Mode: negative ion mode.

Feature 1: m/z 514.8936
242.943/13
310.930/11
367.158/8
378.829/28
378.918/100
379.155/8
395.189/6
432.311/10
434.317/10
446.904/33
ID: Reads as inorganic or metal-containing ion. (p = 0.80). Collision energy 35.

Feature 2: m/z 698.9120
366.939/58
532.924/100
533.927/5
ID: Reads as inorganic or metal-containing ion. (p = 0.80). Collision energy 35.

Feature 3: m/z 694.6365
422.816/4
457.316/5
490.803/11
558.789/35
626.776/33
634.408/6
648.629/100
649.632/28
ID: The ion is C43H84NO5-. Collision energy 35.

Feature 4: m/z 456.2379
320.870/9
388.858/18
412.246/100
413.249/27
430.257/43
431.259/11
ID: Tentative composition C26H34NO6-. Collision energy 35.

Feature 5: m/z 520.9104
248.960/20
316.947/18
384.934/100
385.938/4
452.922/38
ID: Reads as inorganic or metal-containing ion. (p = 0.80). Collision energy 35.

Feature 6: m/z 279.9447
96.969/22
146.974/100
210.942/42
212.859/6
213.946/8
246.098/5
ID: Reads as inorganic or metal-containing ion. (p = 0.65). Collision energy 35.

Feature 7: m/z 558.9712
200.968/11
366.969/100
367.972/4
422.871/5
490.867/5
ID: Reads as inorganic or metal-containing ion. (p = 0.65). Collision energy 35.

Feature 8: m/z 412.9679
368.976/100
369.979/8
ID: Reads as inorganic or metal-containing ion. (p = 0.80). Collision energy 35.

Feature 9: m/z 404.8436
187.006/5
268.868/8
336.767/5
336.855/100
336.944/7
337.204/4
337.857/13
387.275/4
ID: Reads as inorganic or metal-containing ion. (p = 0.80). Collision energy 35.

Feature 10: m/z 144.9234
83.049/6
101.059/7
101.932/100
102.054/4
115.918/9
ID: Reads as inorganic or metal-containing ion. (p = 0.80). Collision energy 35.

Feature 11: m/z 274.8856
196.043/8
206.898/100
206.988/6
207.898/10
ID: Reads as inorganic or metal-containing ion. (p = 0.80). Collision energy 35.

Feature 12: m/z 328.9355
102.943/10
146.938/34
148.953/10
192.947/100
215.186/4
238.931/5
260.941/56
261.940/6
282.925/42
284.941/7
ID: Reads as inorganic or metal-containing ion. (p = 0.65). Collision energy 35.

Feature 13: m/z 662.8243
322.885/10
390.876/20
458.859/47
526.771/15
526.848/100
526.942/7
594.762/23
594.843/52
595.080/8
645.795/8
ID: Reads as inorganic or metal-containing ion. (p = 0.80). Collision energy 35.

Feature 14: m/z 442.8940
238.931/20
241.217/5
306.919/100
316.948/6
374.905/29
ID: Reads as inorganic or metal-containing ion. (p = 0.80). Collision energy 35.

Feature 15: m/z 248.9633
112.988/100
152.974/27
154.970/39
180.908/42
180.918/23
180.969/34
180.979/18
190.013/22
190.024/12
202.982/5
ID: Reads as inorganic or metal-containing ion. (p = 0.80). Collision energy 35.

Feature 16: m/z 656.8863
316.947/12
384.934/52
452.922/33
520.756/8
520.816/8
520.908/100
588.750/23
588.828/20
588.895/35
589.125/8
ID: Reads as inorganic or metal-containing ion. (p = 0.80). Collision energy 35.

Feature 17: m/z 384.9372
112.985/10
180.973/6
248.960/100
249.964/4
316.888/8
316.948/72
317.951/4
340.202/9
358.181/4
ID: Reads as inorganic or metal-containing ion. (p = 0.80). Collision energy 35.

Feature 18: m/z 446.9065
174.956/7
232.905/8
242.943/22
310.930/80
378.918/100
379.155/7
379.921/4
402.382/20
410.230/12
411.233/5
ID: Reads as inorganic or metal-containing ion. (p = 0.80). Collision energy 35.

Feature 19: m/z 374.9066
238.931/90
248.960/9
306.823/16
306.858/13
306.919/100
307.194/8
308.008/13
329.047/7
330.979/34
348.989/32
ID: Reads as salt cluster ion (C5H5O10ClNa5-). (p = 0.76). Collision energy 35.

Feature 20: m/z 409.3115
325.184/4
335.237/25 (C24H31O- loss of C4H10O)
340.858/29
340.878/6
349.253/4 (C25H33O- loss of C3H8O)
353.248/35 (C24H33O2- loss of C4H8)
354.251/6
371.259/6
384.218/4
409.310/100 (C28H41O2- (precursor))
ID: Tentative composition C28H41O2-. (p = 0.72). Collision energy 35.
Chance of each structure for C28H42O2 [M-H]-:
- 2,3,4,5-tetratert-butyl-6-(2-hydroxyphenyl)phenol, CC(C)(C)c1c(O)c(-c2ccccc2O)c(C(C)(C)C)c(C(C)(C)C)c1C(C)(C)C: 0.09
- 2,6-ditert-butyl-4-(3,5-ditert-butyl-4-hydroxyphenyl)phenol, CC(C)(C)c1cc(-c2cc(C(C)(C)C)c(O)c(C(C)(C)C)c2)cc(C(C)(C)C)c1O: 0.08
- other: 0.83

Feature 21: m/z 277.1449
121.029/17 (C7H5O2-)
205.159/61 (C14H21O- loss of C2O3)
208.824/18
208.894/25
209.079/22
219.175/16
231.970/15
232.891/24
233.154/100 (C15H21O2- loss of CO2)
234.157/16
ID: Ion C16H21O4-, likely [M-H]- of C16H22O4; structure open. (p = 0.72). Collision energy 35.

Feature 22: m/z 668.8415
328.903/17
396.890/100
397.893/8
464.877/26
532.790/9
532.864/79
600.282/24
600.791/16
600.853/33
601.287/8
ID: Reads as inorganic or metal-containing ion. (p = 0.80). Collision energy 35.

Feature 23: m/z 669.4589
243.123/8 (C12H19O5-)
255.232/13 (C16H31O2-)
261.134/12 (C12H21O6-)
413.217/5 (C21H33O8-)
431.228/47 (C21H35O9-)
432.231/7
499.363/100 (C28H51O7-)
500.366/18
ID: Tentative composition C37H65O10-. Collision energy 35.

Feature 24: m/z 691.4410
209.079/11 (C9H14NaO4-)
255.232/7 (C16H31O2-)
435.199/4 (C21H32NaO8-)
453.210/48 (C21H34NaO9-)
454.213/6
499.363/7
521.345/100 (C28H50NaO7-)
522.348/19
645.531/14
ID: Tentative composition C37H64NaO10-. Collision energy 35.

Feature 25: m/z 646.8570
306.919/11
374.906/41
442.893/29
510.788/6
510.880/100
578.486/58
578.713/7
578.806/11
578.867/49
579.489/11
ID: Reads as inorganic or metal-containing ion. (p = 0.80). Collision energy 35.

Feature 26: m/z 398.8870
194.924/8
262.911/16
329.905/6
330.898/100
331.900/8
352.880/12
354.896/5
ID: Reads as inorganic or metal-containing ion. (p = 0.65). Collision energy 35.

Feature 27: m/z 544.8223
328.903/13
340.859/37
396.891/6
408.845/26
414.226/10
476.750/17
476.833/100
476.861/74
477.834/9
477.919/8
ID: Reads as inorganic or metal-containing ion. (p = 0.80). Collision energy 35.

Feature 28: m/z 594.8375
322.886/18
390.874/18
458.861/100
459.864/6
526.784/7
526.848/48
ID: Reads as inorganic or metal-containing ion. (p = 0.80). Collision energy 35.

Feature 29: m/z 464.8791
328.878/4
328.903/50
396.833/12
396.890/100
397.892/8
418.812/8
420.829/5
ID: Reads as inorganic or metal-containing ion. (p = 0.80). Collision energy 35.

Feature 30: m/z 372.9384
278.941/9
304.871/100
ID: Reads as inorganic or metal-containing ion. (p = 0.65). Collision energy 35.
